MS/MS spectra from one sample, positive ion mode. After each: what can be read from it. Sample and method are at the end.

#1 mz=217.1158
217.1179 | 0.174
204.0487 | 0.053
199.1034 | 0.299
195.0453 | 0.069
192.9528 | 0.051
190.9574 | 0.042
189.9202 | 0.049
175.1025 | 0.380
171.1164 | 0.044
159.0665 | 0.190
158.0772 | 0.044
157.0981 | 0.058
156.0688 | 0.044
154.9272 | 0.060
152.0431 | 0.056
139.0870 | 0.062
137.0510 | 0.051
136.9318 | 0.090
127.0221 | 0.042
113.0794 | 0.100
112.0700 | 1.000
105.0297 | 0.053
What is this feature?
Ion formula probably C9H17N2O4+. A better scan would help confirm this. Some main peaks are unassigned, so the spectrum may be mixed. It comes off at 0.5 min.

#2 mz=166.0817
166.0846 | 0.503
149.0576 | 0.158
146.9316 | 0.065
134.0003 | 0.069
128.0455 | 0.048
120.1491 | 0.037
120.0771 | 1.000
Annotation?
Mass differences fit CH2O2 to 120.0771. Candidate ion formulas, none certain: C4H12N3O4+, score 0.86. Top candidate: [M+H]+ of C4H11N3O4. It comes off at 0.6 min.

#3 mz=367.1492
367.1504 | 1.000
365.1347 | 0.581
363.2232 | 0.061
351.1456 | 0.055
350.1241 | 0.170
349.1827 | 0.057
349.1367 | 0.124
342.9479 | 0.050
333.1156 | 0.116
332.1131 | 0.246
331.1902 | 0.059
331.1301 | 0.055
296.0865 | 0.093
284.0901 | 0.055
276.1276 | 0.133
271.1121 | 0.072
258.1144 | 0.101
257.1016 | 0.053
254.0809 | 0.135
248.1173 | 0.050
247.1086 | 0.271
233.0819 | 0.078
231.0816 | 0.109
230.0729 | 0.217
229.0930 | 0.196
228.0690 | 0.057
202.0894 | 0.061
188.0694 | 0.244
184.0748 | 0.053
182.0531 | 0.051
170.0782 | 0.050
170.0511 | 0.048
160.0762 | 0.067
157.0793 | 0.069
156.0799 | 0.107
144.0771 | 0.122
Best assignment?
The ion is C17H23N2O7+. A better scan would help confirm this. Confidence 0.94. It comes off at 0.6 min.
Fragment ions: 156.0799 C11H10N+; 160.0762 C10H10NO+; 184.0748 C12H10NO+; 188.0694 C11H10NO2+; 247.1086 C13H15N2O3+; 254.0809 C15H12NO3+; 257.1016 C12H17O6+; 284.0901 C16H14NO4+; 331.1301 C17H19N2O5+; 332.1131 C17H18NO6+; 349.1367 C17H21N2O6+; 350.1241 C17H20NO7+; 367.1504 precursor

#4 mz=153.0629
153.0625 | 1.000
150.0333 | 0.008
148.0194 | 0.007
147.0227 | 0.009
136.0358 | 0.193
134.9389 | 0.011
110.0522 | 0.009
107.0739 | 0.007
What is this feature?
Ion formula probably C5H10N2NaO2+. A better scan would help confirm this. Confidence 0.79. It comes off at 0.4 min.
Fragment ions: 136.0358 C5H7NNaO2+; 153.0625 precursor

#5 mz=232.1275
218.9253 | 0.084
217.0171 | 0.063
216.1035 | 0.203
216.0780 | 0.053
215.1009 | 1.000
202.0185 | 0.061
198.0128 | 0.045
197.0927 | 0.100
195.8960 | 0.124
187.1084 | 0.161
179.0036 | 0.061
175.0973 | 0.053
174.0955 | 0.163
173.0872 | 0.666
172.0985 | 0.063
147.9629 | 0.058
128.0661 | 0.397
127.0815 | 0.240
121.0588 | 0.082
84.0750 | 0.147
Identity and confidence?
[M+H]+ of C9H17N3O4; best candidate, uncertain: N-acetylhomocitrulline, CC(=O)NC(CCCCNC(N)=O)C(=O)O. It comes off at 0.5 min.

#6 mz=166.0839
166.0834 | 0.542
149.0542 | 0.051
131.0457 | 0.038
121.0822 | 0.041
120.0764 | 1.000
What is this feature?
Candidate ion formulas, none certain: C7H13NNaO2+, score 0.13. It comes off at 0.6 min.

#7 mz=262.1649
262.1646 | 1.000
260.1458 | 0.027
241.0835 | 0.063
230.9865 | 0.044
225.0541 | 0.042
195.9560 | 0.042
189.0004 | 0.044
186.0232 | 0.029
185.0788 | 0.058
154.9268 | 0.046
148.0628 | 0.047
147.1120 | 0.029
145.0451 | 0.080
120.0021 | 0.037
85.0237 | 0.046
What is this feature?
Ion formula probably C12H24NO5+. A better scan would help confirm this. It comes off at 0.5 min.

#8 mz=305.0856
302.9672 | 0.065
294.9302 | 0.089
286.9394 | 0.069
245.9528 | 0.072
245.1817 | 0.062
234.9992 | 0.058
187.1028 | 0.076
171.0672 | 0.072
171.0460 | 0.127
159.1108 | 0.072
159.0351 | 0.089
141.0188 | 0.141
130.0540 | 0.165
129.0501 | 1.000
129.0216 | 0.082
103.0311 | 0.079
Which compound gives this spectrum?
The ion is C12H17O9+. A better scan would help confirm this. Some main peaks are unassigned, so the spectrum may be mixed. It comes off at 1.1 min.

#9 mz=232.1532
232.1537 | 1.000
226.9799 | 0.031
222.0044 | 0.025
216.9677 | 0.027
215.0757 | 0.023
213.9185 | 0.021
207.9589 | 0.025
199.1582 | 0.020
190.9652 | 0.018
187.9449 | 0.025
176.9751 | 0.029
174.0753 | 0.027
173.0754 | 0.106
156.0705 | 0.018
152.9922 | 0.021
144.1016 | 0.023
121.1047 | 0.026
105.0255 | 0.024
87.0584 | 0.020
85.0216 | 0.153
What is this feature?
The ion is C11H22NO4+. A better scan would help confirm this. It comes off at 0.9 min.

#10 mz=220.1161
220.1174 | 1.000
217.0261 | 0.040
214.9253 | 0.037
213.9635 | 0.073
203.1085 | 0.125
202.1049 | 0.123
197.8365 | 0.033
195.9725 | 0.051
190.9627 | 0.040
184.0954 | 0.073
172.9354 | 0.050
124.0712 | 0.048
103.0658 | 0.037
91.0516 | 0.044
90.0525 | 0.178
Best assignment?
Ion C9H18NO5+, likely [M+H]+ of C9H17NO5; structure open. It comes off at 0.9 min.

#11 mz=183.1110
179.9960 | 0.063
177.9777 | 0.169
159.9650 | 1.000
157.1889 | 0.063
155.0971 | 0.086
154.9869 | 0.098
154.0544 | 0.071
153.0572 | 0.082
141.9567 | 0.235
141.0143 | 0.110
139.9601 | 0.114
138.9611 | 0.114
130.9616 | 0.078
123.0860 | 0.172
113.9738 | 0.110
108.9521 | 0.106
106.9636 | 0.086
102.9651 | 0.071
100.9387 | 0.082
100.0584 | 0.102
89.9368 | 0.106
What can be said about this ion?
The ion is C9H15N2O2+. A better scan would help confirm this. Some main peaks are unassigned, so the spectrum may be mixed. It comes off at 0.6 min.

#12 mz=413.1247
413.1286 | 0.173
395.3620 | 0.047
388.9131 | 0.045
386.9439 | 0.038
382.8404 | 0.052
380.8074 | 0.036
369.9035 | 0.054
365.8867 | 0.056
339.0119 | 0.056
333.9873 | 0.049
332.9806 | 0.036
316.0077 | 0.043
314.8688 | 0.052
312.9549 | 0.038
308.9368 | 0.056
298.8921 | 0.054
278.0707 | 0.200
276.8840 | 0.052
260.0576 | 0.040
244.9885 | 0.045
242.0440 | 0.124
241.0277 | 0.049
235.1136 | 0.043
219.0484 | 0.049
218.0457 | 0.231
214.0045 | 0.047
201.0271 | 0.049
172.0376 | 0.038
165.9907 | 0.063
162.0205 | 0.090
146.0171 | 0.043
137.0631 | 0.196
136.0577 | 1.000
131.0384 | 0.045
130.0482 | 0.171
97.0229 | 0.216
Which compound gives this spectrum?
Ion C15H21N6O6S+, likely [M+H]+ of C15H20N6O6S; structure open. Class: 5'-deoxyribonucleosides. A better scan would help confirm this. Confidence 0.90. It comes off at 0.8 min.
Fragment ions: 162.0205 C5H8NO3S+; 241.0277 C9H9N2O4S+
Structure candidates for C15H20N6O6S [M+H]+, most likely first: 0.19 CC(=O)NC(CSCC1OC(n2cnc3c(N)ncnc32)C(O)C1O)C(=O)O (in silico); 0.81 something else

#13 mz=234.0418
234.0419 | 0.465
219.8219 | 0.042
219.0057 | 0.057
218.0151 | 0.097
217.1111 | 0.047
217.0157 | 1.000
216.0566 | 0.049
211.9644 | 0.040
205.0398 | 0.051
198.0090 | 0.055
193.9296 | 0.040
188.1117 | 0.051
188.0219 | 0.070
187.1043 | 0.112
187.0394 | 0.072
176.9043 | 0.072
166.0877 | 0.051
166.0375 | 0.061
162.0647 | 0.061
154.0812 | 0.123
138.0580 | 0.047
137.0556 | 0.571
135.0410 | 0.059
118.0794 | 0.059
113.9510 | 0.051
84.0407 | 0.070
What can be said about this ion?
The ion is C8H12NO5S+. Class: Organic sulfuric acids and derivatives. A better scan would help confirm this. Confidence 0.96. It comes off at 0.4 min.
Fragment ions: 217.0157 C8H9O5S+; 234.0419 precursor

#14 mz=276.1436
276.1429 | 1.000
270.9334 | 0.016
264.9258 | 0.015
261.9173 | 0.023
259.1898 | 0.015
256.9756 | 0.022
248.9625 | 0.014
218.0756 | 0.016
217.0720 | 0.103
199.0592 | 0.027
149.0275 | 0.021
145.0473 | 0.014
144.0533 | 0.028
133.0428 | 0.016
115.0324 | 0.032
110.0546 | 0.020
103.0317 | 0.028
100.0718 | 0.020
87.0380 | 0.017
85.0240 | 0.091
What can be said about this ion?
Ion formula probably C12H22NO6+. It comes off at 0.4 min.

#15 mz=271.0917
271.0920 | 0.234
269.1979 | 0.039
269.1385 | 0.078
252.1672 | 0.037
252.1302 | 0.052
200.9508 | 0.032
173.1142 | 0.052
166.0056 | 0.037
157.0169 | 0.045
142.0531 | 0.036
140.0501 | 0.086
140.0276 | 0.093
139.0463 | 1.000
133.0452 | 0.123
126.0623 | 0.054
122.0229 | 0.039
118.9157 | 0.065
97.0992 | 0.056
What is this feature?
Ion C11H15N2O6+, likely [M+H]+ of C11H14N2O6; structure open. A better scan would help confirm this. Confidence 0.80. It comes off at 0.5 min.
Fragment ions: 97.0992 C7H13+; 271.0920 precursor
Structure candidates for C11H14N2O6 [M+H]+, most likely first: 0.13 1 Beta-ribofuranosylpyridin-4-one 3-carboxamide, NC(=O)c1cn(C2OC(CO)C(O)C2O)ccc1=O; 0.05 NC(=O)c1cccn(C2OC(CO)C(O)C2O)c1=O; 0.82 something else

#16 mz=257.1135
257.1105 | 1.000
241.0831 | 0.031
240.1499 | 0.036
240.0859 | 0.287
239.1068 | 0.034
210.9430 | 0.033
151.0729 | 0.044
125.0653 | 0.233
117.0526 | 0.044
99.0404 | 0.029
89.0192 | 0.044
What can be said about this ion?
Ion C11H17N2O5+, likely [M+H]+ of C11H16N2O5; structure open. It comes off at 0.5 min.

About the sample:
Organism: Homo sapiens
Instrument: maXis
Study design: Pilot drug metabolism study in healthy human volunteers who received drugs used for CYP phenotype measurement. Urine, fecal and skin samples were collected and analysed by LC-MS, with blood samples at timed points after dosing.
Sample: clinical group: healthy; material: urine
Study: DrugMetabolism
Keywords: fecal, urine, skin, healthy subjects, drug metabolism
